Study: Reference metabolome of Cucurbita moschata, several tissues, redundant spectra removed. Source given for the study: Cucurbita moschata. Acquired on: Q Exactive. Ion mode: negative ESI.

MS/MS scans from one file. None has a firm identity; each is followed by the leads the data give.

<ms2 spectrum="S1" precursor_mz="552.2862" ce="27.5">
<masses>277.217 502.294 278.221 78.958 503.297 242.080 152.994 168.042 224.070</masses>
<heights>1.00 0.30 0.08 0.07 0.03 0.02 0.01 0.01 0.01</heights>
<ion>"C18H29O2-" "" "" "" "" "" "" "" ""</ion>
</ms2>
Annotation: A weak lead: LPC 18:3, C26H48NO7P, [M+Cl]-. Estimated probability 0.60.

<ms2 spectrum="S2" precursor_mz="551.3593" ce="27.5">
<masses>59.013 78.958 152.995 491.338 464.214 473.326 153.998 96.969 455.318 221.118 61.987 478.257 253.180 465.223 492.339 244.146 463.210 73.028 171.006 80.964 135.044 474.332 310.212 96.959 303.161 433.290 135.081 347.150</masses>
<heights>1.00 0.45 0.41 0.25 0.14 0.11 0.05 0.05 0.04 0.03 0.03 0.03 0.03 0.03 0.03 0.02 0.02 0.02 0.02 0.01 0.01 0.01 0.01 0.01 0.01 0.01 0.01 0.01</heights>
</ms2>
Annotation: Ion formula C31H51O8-; adduct and structure open.

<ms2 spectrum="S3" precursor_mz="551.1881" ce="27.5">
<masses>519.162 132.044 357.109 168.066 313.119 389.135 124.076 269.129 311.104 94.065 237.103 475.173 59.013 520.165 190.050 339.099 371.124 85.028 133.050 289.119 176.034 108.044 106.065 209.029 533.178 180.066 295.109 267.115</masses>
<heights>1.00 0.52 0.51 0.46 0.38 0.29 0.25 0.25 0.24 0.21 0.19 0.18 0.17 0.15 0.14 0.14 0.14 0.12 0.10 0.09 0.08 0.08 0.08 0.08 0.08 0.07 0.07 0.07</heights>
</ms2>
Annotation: Tentative formulas, best first: C17H35N4O14S- (91% of fragment height). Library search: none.
